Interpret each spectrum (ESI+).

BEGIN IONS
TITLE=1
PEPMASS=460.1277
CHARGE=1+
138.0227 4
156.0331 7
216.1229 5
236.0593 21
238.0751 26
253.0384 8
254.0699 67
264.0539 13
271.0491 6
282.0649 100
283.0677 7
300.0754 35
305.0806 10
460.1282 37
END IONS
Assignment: Tentative formulas, best first: C19H26NO10S+ 0.43. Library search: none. It comes off at 2.7 min.

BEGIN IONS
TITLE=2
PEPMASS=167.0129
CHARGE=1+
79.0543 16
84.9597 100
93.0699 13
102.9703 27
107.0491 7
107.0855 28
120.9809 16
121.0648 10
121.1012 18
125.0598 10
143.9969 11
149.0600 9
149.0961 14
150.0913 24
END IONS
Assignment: Likely calcium adduct ion: CaC5H7N2O2+. It comes off at 2.7 min.

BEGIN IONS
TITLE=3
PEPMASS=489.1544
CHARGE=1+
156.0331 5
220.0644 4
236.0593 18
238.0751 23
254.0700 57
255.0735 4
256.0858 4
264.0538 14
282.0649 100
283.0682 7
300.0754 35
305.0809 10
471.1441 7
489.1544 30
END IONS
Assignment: Tentative formulas, best first: C20H29N2O10S+ 0.10. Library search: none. It comes off at 2.7 min.

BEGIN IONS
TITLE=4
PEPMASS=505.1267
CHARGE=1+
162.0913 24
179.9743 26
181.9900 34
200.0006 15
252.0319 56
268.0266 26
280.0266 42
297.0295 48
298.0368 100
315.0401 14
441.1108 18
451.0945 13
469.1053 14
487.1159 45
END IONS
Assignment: Likely iron adduct ion: FeC16H35NO11S+. It comes off at 2.7 min.

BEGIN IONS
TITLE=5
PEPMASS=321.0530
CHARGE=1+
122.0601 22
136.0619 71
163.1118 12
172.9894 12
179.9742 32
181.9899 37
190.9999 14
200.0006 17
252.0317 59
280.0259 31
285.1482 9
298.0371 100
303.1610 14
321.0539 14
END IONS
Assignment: Likely iron adduct ion: FeC13H17N2O4+. It comes off at 2.8 min.

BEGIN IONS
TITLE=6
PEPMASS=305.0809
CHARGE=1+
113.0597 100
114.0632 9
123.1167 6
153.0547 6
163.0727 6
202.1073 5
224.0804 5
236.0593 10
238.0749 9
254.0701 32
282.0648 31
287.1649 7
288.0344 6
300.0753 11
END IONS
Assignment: By mass alone: 153.0547 C8H9O3+, 123.1167 C9H15+, 113.0597 C6H9O2+. Formula: undetermined. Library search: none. It comes off at 2.8 min.

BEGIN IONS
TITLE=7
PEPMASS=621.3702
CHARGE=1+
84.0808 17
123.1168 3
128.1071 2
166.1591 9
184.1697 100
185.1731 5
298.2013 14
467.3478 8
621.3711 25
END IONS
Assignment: By mass alone: 166.1591 C11H20N+, 84.0808 C5H10N+. Tentative formulas, best first: C28H53N4O11+ 0.19. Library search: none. It comes off at 2.8 min.

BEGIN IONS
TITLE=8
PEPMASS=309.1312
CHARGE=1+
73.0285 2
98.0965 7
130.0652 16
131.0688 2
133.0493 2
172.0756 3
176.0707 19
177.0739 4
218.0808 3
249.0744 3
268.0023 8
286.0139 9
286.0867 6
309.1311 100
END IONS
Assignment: Ion formula probably C14H22NaO6+. Another ion of the same compound would help confirm this. It comes off at 2.8 min.

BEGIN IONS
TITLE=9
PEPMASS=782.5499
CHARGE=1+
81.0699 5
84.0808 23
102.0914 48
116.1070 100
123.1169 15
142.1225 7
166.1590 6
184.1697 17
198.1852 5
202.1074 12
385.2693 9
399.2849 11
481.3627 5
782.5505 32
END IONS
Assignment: By mass alone: 166.1590 C11H20N+, 142.1225 C8H16NO+, 123.1169 C9H15+, 116.1070 C6H14NO+, 102.0914 C5H12NO+, 84.0808 C5H10N+. Formula: undetermined. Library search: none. It comes off at 2.8 min.

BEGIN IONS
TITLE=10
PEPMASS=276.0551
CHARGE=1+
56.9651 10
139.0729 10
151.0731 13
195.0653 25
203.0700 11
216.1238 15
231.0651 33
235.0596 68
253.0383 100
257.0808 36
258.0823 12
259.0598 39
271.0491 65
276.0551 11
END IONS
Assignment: Reads as metal adduct ion. It comes off at 2.8 min.

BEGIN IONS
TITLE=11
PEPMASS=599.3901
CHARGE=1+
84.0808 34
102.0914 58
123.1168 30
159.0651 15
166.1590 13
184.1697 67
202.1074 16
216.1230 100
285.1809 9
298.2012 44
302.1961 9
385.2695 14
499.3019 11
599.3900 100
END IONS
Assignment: Ion formula probably C31H55N2O9+. It comes off at 2.8 min.
Peak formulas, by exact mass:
- 599.3900 C31H55N2O9+ (precursor)
- 499.3019 C25H43N2O8+ loss of C6H12O
- 385.2695 C20H37N2O5+
- 302.1961 C15H28NO5+
- 298.2012 C16H28NO4+
- 285.1809 C14H25N2O4+
- 216.1230 C10H18NO4+
- 202.1074 C9H16NO4+
- 184.1697 C11H22NO+
- 166.1590 C11H20N+
- 159.0651 C7H11O4+
- 123.1168 C9H15+
- 102.0914 C5H12NO+
- 84.0808 C5H10N+

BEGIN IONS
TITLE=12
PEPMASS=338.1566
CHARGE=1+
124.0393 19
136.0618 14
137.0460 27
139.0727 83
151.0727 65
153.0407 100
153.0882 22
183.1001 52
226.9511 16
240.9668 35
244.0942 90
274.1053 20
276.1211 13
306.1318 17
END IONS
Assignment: Ion formula probably C15H25NNaO6+. This scan alone may not settle the call. It comes off at 2.9 min.
Peak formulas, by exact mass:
- 306.1318 C14H21NNaO5+ loss of CH4O
- 276.1211 C13H19NNaO4+ loss of C2H6O2
- 183.1001 C8H16NaO3+ loss of C7H9NO3
- 153.0882 C7H14NaO2+ loss of C8H11NO4
- 151.0727 C7H12NaO2+ loss of C8H13NO4
- 139.0727 C6H12NaO2+ loss of C9H13NO4
- 124.0393 C6H6NO2+

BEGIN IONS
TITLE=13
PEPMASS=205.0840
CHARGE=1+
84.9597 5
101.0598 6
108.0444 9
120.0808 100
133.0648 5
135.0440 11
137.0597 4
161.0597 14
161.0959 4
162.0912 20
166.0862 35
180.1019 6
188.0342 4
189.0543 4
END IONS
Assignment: By mass alone: 101.0598 C5H9O2+. Formula: undetermined. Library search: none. It comes off at 2.9 min.

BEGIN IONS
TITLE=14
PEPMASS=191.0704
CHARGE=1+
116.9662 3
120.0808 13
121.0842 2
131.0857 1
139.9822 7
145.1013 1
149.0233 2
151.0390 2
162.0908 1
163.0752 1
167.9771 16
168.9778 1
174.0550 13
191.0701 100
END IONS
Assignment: By mass alone: 131.0857 C10H11+. Formula: undetermined. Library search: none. It comes off at 2.9 min.

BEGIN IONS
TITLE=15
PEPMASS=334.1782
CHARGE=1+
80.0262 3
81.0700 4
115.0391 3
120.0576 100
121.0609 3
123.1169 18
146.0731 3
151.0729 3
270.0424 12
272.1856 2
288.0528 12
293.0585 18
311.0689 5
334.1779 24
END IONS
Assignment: Ion C16H29ClNO4+, likely [M+H]+ of C16H28ClNO4; structure open. It comes off at 2.9 min.
Ranked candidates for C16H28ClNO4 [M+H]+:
- CC1(C)CC(OC(=O)CCCC(=O)O)CC(C)(C)N1CCCl (in silico), p=0.14
- something else, p=0.86
Peak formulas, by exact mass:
- 334.1779 C16H29ClNO4+ (precursor)
- 123.1169 C9H15+
- 120.0576 C5H11ClN+
- 81.0700 C6H9+

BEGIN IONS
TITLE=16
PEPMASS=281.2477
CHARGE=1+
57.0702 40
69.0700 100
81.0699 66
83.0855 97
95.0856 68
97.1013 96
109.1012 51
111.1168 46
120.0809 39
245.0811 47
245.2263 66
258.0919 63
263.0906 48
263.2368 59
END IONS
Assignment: Precursor loses H2O to 263.2368, 2 H2O to 245.2263. By mass alone: 111.1168 C8H15+, 109.1012 C8H13+, 97.1013 C7H13+, 95.0856 C7H11+, 83.0855 C6H11+, 81.0699 C6H9+, 69.0700 C5H9+, 57.0702 C4H9+. Formula: undetermined. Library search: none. It comes off at 2.9 min.

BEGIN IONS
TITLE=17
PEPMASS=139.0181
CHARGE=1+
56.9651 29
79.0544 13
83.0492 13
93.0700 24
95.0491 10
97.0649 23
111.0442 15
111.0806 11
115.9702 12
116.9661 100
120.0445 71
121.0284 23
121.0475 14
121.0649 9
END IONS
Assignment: Formula: undetermined. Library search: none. It comes off at 2.9 min.

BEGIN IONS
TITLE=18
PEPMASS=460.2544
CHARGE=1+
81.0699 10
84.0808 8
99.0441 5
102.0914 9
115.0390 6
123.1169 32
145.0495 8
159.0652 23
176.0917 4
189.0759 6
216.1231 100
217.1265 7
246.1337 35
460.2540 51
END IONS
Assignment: Ion formula probably C22H38NO9+. It comes off at 2.9 min.
Peak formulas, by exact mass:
- 460.2540 C22H38NO9+ (precursor)
- 246.1337 C11H20NO5+
- 216.1231 C10H18NO4+
- 189.0759 C8H13O5+
- 176.0917 C7H14NO4+
- 159.0652 C7H11O4+
- 145.0495 C6H9O4+
- 123.1169 C9H15+
- 115.0390 C5H7O3+
- 102.0914 C5H12NO+
- 99.0441 C5H7O2+
- 84.0808 C5H10N+
- 81.0699 C6H9+

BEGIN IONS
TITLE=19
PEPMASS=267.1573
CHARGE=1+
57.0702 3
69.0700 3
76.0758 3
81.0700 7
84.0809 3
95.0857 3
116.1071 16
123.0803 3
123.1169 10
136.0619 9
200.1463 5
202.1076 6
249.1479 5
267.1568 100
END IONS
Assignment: Precursor loses H2O to 249.1479. By mass alone: 136.0619 C5H6N5+, 123.1169 C9H15+, 123.0803 C8H11O+, 116.1071 C6H14NO+, 95.0857 C7H11+, 84.0809 C5H10N+, 81.0700 C6H9+, 76.0758 C3H10NO+, 69.0700 C5H9+, 57.0702 C4H9+. Tentative formulas, best first: C11H19N6O2+ 0.34. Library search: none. It comes off at 2.9 min.

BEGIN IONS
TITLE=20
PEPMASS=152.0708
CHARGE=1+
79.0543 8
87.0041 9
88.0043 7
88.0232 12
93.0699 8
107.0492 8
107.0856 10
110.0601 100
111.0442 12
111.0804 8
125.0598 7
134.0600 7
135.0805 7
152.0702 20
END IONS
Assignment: Ion C8H10NO2+, likely [M+H]+ of C8H9NO2; structure open. It comes off at 2.9 min.
Ranked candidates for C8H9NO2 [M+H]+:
- Acetaminophen, CC(=O)Nc1ccc(O)cc1, p=0.50
- 3-Acetamidophenol, CC(=O)Nc1cccc(O)c1, p=0.13
- N-(6-oxocyclohexa-1,4-dien-1-yl)acetamide, CC(=O)NC1=CCC=CC1=O, p=0.03
- something else, p=0.34
Peak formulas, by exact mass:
- 152.0702 C8H10NO2+ (precursor)
- 134.0600 C8H8NO+ loss of H2O
- 125.0598 C7H9O2+ loss of HCN
- 111.0442 C6H7O2+ loss of C2H3N
- 110.0601 C6H8NO+ loss of C2H2O
- 107.0492 C7H7O+ loss of CH3NO
- 93.0699 C7H9+ loss of CHNO2
- 79.0543 C6H7+ loss of C2H3NO2

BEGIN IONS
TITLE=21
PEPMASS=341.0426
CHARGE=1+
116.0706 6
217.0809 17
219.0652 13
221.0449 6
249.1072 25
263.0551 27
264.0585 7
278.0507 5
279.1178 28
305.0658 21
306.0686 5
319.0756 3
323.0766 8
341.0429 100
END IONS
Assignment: Precursor loses HCl to 305.0658. By mass alone: 116.0706 C5H10NO2+. Formula: undetermined. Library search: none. It comes off at 2.9 min.

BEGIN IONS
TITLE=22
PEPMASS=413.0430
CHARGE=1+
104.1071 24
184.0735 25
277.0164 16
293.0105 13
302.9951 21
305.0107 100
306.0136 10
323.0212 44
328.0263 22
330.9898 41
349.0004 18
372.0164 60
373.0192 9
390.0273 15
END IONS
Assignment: Likely iron adduct ion: FeC18H17N2O6+. It comes off at 2.9 min.

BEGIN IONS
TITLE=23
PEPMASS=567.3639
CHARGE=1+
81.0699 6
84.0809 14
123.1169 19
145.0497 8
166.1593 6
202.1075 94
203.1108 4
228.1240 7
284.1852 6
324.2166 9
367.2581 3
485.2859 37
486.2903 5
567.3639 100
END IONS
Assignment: Ion C30H51N2O8+, likely [M+H]+ of C30H50N2O8; structure open. It comes off at 3.0 min.
Peak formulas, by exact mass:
- 567.3639 C30H51N2O8+ (precursor)
- 485.2859 C24H41N2O8+ loss of C6H10
- 324.2166 C18H30NO4+
- 284.1852 C15H26NO4+
- 228.1240 C11H18NO4+
- 202.1075 C9H16NO4+
- 166.1593 C11H20N+
- 145.0497 C6H9O4+
- 123.1169 C9H15+
- 84.0809 C5H10N+
- 81.0699 C6H9+

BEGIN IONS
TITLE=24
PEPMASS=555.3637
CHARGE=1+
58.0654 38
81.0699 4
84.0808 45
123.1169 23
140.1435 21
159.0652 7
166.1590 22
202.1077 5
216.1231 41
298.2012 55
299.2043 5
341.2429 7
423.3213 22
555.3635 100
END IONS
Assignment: Ion C29H51N2O8+, likely [M+H]+ of C29H50N2O8; structure open. It comes off at 3.0 min.
Peak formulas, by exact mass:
- 555.3635 C29H51N2O8+ (precursor)
- 423.3213 C24H43N2O4+ loss of C5H8O4
- 341.2429 C18H33N2O4+
- 298.2012 C16H28NO4+
- 216.1231 C10H18NO4+
- 202.1077 C9H16NO4+
- 166.1590 C11H20N+
- 159.0652 C7H11O4+
- 140.1435 C9H18N+
- 123.1169 C9H15+
- 84.0808 C5H10N+
- 81.0699 C6H9+
- 58.0654 C3H8N+

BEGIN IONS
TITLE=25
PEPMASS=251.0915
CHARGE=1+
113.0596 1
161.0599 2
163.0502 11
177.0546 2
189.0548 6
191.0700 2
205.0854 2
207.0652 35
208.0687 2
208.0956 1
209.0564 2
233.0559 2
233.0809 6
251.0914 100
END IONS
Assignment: Ion C13H15O5+, likely [M+H]+ of C13H14O5; structure open. It comes off at 3.0 min.
Peak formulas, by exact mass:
- 251.0914 C13H15O5+ (precursor)
- 233.0809 C13H13O4+ loss of H2O
- 207.0652 C11H11O4+ loss of C2H4O
- 205.0854 C12H13O3+ loss of CH2O2
- 191.0700 C11H11O3+ loss of C2H4O2
- 189.0548 C11H9O3+ loss of C2H6O2
- 177.0546 C10H9O3+ loss of C3H6O2
- 161.0599 C10H9O2+ loss of C3H6O3

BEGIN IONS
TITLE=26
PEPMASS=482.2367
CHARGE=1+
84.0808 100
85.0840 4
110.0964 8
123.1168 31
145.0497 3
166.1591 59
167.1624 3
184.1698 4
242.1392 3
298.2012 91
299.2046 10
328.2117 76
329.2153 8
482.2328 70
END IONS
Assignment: By mass alone: 166.1591 C11H20N+, 123.1168 C9H15+, 110.0964 C7H12N+, 84.0808 C5H10N+. Formula: undetermined. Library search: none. It comes off at 3.0 min.

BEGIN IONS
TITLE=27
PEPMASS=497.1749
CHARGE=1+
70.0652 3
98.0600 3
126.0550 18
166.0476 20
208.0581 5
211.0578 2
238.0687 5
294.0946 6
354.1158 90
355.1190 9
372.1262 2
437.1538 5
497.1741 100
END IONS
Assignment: Ion C20H30N2NaO11+, likely [M+Na]+ of C20H30N2O11; structure open. It comes off at 3.0 min.
Peak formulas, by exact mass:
- 497.1741 C20H30N2NaO11+ (precursor)
- 437.1538 C18H26N2NaO9+ loss of C2H4O2
- 354.1158 C14H21NNaO8+ loss of C6H9NO3
- 294.0946 C12H17NNaO6+
- 238.0687 C9H13NNaO5+
- 208.0581 C8H11NNaO4+
- 166.0476 C6H9NNaO3+
- 126.0550 C6H8NO2+

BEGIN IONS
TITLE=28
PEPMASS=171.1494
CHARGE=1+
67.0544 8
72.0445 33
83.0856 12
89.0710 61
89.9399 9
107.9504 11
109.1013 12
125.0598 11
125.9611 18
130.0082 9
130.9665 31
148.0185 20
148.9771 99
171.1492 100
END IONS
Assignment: Ion formula C9H19N2O+; adduct and structure open. This scan alone may not settle the call. It comes off at 3.0 min.

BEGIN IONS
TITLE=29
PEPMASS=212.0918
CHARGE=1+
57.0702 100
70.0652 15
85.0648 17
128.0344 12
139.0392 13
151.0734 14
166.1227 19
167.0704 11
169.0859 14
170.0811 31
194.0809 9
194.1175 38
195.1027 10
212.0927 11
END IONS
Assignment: Ion C10H14NO4+, likely [M+H]+ of C10H13NO4; structure open. It comes off at 3.0 min.
Peak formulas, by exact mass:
- 212.0927 C10H14NO4+ (precursor)
- 194.0809 C10H12NO3+ loss of H2O
- 170.0811 C8H12NO3+ loss of C2H2O
- 169.0859 C9H13O3+ loss of HNCO
- 167.0704 C9H11O3+ loss of CH3NO
- 139.0392 C7H7O3+ loss of C3H7NO
- 128.0344 C5H6NO3+ loss of C5H8O
- 85.0648 C5H9O+ loss of C5H5NO3
- 70.0652 C4H8N+ loss of C6H6O4
- 57.0702 C4H9+ loss of C6H5NO4

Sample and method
Sample origin: Alternaria
Mass spectrometer: Q Exactive
Preparation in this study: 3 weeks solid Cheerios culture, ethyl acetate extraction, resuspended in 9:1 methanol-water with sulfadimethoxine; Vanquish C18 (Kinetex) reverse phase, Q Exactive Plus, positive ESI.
Extract: ethyl acetate
Time: 3 weeks
Method: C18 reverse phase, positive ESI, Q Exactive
Material: fungal culture extract
Dataset: Chemical and Genetic Fungal Diversity
Keywords: LCMS, ALTERNARIA
